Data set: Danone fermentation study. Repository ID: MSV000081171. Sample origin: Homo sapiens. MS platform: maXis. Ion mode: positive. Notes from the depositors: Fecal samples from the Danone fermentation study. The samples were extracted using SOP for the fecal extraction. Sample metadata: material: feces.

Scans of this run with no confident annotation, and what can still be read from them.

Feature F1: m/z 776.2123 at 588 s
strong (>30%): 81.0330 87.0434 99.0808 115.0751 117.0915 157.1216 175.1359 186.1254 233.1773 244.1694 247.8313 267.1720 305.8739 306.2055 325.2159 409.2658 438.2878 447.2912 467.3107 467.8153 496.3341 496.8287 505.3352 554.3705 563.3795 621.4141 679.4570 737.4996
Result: Small ions: 117.0915 C6H13O2+, 99.0808 C6H11O+, 87.0434 C4H7O2+.

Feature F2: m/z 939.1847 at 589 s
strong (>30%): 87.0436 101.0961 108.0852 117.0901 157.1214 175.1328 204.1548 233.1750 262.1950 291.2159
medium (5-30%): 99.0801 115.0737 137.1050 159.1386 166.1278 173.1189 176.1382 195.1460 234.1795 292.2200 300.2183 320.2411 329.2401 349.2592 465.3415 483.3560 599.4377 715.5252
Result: Small ions: 159.1386 C9H19O2+, 101.0961 C6H13O+, 87.0436 C4H7O2+.

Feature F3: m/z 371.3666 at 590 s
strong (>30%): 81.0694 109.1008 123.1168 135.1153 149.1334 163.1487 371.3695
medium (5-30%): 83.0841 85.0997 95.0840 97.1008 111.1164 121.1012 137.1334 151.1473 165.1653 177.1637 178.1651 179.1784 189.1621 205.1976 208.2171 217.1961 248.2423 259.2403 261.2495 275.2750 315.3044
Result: Neutral losses: C4H8 to 315.3044. Small ions: 163.1487 C12H19+, 151.1473 C11H19+, 123.1168 C9H15+, 121.1012 C9H13+, 111.1164 C8H15+, 109.1008 C8H13+, 97.1008 C7H13+, 81.0694 C6H9+.

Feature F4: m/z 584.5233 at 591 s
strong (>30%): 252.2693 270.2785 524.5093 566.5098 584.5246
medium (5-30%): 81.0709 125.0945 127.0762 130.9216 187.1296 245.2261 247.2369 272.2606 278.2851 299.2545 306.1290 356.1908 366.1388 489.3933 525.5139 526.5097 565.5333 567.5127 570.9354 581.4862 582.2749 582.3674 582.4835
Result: Best ion formula, uncertain: C35H70NO5+.

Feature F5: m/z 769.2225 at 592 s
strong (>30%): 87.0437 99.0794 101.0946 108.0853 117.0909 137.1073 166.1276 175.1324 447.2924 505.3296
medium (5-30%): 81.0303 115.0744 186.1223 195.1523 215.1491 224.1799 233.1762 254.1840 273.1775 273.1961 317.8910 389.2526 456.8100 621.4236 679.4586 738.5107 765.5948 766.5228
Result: Small ions: 137.1073 C8H13N2+, 117.0909 C6H13O2+, 87.0437 C4H7O2+.

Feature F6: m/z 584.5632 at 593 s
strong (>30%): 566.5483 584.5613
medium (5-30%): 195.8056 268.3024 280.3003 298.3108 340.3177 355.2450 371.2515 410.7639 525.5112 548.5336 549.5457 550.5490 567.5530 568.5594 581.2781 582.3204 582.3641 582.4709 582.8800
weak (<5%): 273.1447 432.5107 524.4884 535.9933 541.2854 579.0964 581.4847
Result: Best ion formula, uncertain: C36H74NO4+.

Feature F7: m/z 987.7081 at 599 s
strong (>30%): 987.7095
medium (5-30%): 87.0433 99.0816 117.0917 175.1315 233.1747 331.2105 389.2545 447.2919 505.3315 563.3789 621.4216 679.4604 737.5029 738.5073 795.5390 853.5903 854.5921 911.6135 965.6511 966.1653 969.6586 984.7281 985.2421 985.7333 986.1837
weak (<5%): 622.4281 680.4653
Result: Small ions: 117.0917 C6H13O2+, 87.0433 C4H7O2+.

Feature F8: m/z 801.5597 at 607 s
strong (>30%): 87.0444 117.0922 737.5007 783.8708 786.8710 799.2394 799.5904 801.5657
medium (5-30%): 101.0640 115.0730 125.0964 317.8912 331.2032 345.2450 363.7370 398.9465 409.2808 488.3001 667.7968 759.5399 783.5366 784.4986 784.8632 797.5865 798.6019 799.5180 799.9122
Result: Small ions: 125.0964 C8H13O+, 87.0444 C4H7O2+.

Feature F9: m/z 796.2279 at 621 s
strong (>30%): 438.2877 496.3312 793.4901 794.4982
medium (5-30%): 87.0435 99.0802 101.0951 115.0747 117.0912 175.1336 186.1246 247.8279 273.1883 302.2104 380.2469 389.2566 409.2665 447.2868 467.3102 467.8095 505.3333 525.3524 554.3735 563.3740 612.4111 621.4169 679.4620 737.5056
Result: Small ions: 117.0912 C6H13O2+, 87.0435 C4H7O2+.

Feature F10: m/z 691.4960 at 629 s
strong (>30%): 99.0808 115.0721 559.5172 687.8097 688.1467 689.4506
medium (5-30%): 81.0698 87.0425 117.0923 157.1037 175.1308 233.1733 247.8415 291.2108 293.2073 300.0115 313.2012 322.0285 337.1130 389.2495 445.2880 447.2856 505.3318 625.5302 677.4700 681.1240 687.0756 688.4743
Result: Small ions: 99.0808 C6H11O+, 81.0698 C6H9+.

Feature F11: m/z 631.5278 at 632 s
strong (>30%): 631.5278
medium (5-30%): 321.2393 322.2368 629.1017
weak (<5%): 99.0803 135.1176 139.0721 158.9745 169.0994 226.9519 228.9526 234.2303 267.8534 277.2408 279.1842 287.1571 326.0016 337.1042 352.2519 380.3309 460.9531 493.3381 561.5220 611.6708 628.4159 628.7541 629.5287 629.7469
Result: Best ion formula, uncertain: C38H72NaO5+.
Peak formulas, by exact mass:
  99.0803 C6H11O+
  135.1176 C10H15+
  139.0721 C6H12NaO2+
  321.2393 C18H34NaO3+
  631.5278 precursor

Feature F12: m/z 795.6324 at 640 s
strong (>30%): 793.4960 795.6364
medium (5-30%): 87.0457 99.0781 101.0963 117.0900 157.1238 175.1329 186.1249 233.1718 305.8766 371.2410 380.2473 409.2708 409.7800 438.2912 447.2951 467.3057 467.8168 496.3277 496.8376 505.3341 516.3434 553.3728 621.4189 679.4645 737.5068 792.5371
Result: Small ions: 101.0963 C6H13O+.

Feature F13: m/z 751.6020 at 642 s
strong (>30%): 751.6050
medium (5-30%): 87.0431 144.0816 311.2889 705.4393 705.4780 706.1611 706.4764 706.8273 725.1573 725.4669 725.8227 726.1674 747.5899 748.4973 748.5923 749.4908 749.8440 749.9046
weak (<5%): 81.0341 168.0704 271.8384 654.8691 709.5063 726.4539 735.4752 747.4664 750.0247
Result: Small ions: 87.0431 C4H7O2+, 81.0341 C5H5O+.

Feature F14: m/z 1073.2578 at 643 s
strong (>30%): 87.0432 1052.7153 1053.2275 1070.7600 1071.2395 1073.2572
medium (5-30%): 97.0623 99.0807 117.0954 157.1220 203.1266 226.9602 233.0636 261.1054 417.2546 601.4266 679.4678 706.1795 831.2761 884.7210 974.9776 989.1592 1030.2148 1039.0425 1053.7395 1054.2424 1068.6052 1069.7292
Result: Small ions: 99.0807 C6H11O+, 87.0432 C4H7O2+.

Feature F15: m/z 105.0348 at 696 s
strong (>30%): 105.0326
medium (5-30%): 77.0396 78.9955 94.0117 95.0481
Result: Best ion formula, uncertain: C7H5O+.

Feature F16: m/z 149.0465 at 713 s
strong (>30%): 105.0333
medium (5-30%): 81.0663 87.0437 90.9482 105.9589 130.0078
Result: Best ion formula, uncertain: C6H5N4O+. A better scan would help confirm this.

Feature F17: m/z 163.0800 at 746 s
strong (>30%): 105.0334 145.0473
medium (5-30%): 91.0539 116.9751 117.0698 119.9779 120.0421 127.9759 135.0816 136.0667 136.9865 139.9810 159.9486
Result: No annotation.

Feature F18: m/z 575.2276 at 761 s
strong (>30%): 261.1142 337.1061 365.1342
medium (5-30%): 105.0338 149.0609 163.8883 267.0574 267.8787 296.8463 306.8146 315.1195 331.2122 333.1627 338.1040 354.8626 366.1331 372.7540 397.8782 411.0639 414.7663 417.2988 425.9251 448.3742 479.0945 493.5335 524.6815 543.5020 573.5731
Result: Best ion formula, uncertain: C31H36NaO9+. A better scan would help confirm this.
Peak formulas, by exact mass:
  105.0338 C7H5O+
  315.1195 C16H20NaO5+
  337.1061 C20H17O5+
  365.1342 C20H22NaO5+

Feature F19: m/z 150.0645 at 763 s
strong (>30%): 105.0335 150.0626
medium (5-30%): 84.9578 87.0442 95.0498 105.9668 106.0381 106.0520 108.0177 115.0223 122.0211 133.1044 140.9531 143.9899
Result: Small ions: 87.0442 C4H7O2+.
